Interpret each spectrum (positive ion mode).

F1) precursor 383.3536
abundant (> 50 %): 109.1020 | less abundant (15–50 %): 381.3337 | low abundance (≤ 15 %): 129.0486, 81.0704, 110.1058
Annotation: Ion C24H47O3+, likely [M+H]+ of C24H46O3; structure open. (p = 0.81). RT = 8.7 min.
Peak assignments: 109.1020 = C8H13+ | 81.0704 = C6H9+

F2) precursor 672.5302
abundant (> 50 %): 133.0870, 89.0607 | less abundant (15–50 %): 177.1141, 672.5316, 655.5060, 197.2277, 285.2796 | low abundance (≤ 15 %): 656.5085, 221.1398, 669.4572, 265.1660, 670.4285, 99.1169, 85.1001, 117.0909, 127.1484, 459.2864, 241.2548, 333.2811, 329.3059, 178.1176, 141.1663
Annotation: Ion C34H74NO11+, likely [M+NH4]+ of C34H70O11; structure open. A better scan would help confirm this. (p = 0.71). RT = 8.0 min.
Peak assignments: 672.5316 = precursor | 655.5060 = C34H71O11+ | 333.2811 = C22H37O2+ | 329.3059 = C20H41O3+ | 285.2796 = C18H37O2+ | 265.1660 = C12H25O6+ | 241.2548 = C16H33O+ | 221.1398 = C10H21O5+ | 197.2277 = C14H29+ | 177.1141 = C8H17O4+ | 133.0870 = C6H13O3+ | 127.1484 = C9H19+ | 117.0909 = C6H13O2+ | 99.1169 = C7H15+ | 89.0607 = C4H9O2+ | 85.1001 = C6H13+
Possible structures for C34H70O11 [M+NH4]+ (probability): CCCCCCCCCCCCCCOCCOCCOCCOCCOCCOCCOCCOCCOCCOCCO 0.24 | CCCCCCCOCCOCCOCCOCCOCCOCCOCCOCCOCCOCCOCCCCCCC 0.04 | CCCCCCCCOCCOCCOCCOCCOCCOCCOCCOCCOCCOCCOCCCCCC 0.03 | not listed 0.69

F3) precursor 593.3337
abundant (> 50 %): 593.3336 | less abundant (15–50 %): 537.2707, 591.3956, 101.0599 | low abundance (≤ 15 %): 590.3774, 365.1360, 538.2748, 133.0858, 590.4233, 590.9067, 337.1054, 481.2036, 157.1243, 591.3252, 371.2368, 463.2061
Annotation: Precursor loses C4H8 to 537.2707. By mass alone: 157.1243 C9H17O2+. RT = 8.7 min

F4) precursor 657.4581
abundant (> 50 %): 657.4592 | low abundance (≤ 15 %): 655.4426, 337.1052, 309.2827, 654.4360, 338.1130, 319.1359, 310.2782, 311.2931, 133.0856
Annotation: The ion is C34H66NaO10+. Another ion of the same compound would help confirm this. RT = 8.5 min

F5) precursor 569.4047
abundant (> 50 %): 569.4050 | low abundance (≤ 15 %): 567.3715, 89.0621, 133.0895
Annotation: The ion is C30H58NaO8+. Another ion of the same compound would help confirm this. RT = 8.6 min

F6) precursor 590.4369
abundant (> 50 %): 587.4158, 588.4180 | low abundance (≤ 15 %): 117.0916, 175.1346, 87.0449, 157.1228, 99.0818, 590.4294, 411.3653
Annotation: By mass alone: 87.0449 C4H7O2+. Formula candidates: C30H60N3O8+, score 0.09. RT = 8.4 min

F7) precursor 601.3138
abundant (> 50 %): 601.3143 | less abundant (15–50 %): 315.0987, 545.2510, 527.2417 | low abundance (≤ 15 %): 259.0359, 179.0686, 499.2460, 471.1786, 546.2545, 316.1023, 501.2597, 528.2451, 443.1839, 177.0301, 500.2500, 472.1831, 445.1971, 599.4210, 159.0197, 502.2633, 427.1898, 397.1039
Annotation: Ion C28H51NaO10P+, likely [M+Na]+ of C28H51O10P; structure open. A better scan would help confirm this. (p = 0.79). RT = 8.2 min.
Peak assignments: 601.3143 = precursor | 545.2510 = C24H43NaO10P+ | 527.2417 = C24H41NaO9P+ | 471.1786 = C20H33NaO9P+ | 443.1839 = C19H33NaO8P+

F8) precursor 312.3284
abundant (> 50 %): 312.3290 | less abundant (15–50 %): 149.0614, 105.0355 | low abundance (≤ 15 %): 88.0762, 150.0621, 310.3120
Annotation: The ion is C20H42NO+. A better scan would help confirm this. RT = 8.9 min

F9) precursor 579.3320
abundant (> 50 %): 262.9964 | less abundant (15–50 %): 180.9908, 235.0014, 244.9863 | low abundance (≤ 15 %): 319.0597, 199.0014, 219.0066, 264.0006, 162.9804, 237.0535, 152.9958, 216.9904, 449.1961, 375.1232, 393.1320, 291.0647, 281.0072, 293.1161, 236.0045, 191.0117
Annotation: Ion C28H52O10P+, likely [M+H]+ of C28H51O10P; structure open. A better scan would help confirm this. (p = 0.74). RT = 8.3 min.
Peak assignments: 449.1961 = C20H34O9P+ | 393.1320 = C16H26O9P+ | 244.9863 = C8H6O7P+ | 216.9904 = C7H6O6P+ | 180.9908 = C4H6O6P+ | 162.9804 = C4H4O5P+ | 152.9958 = C3H6O5P+
Possible structures for C28H51O10P [M+H]+ (probability): CCCCOC(=O)CC(C(=O)OCCCC)P(=O)(OCCCC)C(CC(=O)OCCCC)C(=O)OCCCC (in silico) 0.13 | not listed 0.87

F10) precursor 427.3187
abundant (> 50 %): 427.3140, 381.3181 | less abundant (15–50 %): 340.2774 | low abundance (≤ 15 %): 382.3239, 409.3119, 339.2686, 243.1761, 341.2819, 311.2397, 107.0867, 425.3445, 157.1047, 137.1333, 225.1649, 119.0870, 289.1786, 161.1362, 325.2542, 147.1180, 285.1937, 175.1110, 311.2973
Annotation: Precursor loses H2O to 409.3119. Formula candidates: C28H43O3+, score 0.81. Under C28H43O3+: fragment formulas: 409.3119 C28H41O2+, 381.3181 C27H41O+, 339.2686 C24H35O+, 325.2542 C23H33O+, 311.2973 C20H39O2+, 311.2397 C22H31O+, 289.1786 C18H25O3+, 243.1761 C17H23O+, 225.1649 C17H21+, 175.1110 C12H15O+, 147.1180 C11H15+, 137.1333 C10H17+, 119.0870 C9H11+, 107.0867 C8H11+. RT = 8.1 min

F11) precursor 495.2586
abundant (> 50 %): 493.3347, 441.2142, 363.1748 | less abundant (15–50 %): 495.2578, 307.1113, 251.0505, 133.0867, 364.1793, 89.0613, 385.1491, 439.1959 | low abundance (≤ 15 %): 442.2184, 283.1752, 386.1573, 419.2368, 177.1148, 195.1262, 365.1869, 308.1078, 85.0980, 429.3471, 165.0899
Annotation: Precursor loses C4H8 to 439.1959. By mass alone: 89.0613 C4H9O2+. Commonly read as 89.0613 (polyethylene glycol unit), though other structures fit. RT = 8.1 min

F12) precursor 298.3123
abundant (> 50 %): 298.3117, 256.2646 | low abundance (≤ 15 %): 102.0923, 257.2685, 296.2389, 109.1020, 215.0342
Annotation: Ion C19H40NO+, likely [M+H]+ of C19H39NO; structure open. Class: Fatty Acyls. (p = 0.98). RT = 8.7 min.
Peak assignments: 298.3117 = precursor | 256.2646 = C16H34NO+ | 109.1020 = C8H13+ | 102.0923 = C5H12NO+
Possible structures for C19H39NO [M+H]+ (probability): Hexadecanoic acid propylamide, CCCCCCCCCCCCCCCC(=O)NCCC 0.15 | Palmitoylisopropylamide, CCCCCCCCCCCCCCCC(=O)NC(C)C 0.09 | not listed 0.76

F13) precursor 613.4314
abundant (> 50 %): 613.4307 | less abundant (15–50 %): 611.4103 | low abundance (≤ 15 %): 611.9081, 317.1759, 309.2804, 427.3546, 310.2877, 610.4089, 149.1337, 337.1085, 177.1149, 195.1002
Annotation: The ion is C32H62NaO9+. Another ion of the same compound would help confirm this. RT = 8.6 min

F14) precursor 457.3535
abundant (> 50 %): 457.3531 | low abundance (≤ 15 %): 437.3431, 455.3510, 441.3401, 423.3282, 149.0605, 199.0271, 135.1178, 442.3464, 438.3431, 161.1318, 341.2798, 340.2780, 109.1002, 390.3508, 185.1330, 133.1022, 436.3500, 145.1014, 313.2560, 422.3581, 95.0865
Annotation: By mass alone: 135.1178 C10H15+, 95.0865 C7H11+. RT = 8.2 min

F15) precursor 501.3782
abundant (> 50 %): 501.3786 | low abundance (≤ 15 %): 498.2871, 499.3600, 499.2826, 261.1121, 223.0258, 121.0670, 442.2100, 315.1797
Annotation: Tentative composition C26H54NaO7+. Another ion of the same compound would help confirm this. RT = 8.2 min

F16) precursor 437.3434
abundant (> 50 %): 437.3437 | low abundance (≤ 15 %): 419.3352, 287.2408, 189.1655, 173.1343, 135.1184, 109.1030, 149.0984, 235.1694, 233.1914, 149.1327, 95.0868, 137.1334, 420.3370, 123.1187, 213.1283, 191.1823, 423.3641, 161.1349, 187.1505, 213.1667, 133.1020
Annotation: Tentative composition C30H45O2+. (p = 0.52). RT = 8.9 min.
Peak assignments: 437.3437 = precursor | 419.3352 = C30H43O+ | 287.2408 = C20H31O+ | 235.1694 = C15H23O2+ | 233.1914 = C16H25O+ | 213.1667 = C16H21+ | 213.1283 = C15H17O+ | 189.1655 = C14H21+ | 187.1505 = C14H19+ | 173.1343 = C13H17+ | 149.1327 = C11H17+ | 137.1334 = C10H17+ | 135.1184 = C10H15+ | 133.1020 = C10H13+ | 123.1187 = C9H15+ | 109.1030 = C8H13+ | 95.0868 = C7H11+

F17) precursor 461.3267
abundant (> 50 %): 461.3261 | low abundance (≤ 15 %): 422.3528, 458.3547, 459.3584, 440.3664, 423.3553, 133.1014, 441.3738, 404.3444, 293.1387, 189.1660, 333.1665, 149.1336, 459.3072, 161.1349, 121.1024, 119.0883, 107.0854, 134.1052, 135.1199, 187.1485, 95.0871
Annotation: By mass alone: 149.1336 C11H17+, 121.1024 C9H13+, 95.0871 C7H11+. RT = 8.1 min

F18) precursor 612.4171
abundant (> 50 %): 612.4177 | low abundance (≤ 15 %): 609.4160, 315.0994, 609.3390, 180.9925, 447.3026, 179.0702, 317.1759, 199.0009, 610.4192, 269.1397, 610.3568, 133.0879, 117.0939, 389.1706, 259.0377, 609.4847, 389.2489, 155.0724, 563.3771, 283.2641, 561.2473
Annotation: Not annotated. RT = 8.4 min

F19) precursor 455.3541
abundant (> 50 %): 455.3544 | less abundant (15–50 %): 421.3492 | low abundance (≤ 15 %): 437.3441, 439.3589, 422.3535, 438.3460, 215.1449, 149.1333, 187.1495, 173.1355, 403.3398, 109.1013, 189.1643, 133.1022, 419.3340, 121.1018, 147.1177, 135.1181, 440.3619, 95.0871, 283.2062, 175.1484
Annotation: Ion C30H47O3+, likely [M+H]+ of C30H46O3; structure open. RT = 8.1 min

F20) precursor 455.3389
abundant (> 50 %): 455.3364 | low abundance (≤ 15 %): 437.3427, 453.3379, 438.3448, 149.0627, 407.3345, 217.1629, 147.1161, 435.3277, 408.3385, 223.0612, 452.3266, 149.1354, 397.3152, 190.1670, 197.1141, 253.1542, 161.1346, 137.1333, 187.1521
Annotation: Precursor loses CH4S to 407.3345. By mass alone: 137.1333 C10H17+. RT = 8.5 min

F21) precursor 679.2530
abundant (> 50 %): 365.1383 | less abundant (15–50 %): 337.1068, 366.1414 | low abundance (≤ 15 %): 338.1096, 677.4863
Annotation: Formula candidates: C40H39O10+, score 0.14. RT = 8.1 min

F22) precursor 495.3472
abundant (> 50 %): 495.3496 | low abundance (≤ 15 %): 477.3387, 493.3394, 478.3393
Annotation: Tentative composition C30H48NaO4+. A better scan would help confirm this. (p = 0.70). RT = 8.8 min.
Peak assignments: 495.3496 = precursor | 477.3387 = C30H46NaO3+

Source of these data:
Source: Homo sapiens
Instrument: maXis
Preparation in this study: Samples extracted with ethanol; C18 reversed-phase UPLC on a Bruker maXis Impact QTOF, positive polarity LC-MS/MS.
Material: oral cavity swab
Method: C18 RP-UPLC maXis Impact positive mode
Clinical group: healthy late preterm infant
Tags: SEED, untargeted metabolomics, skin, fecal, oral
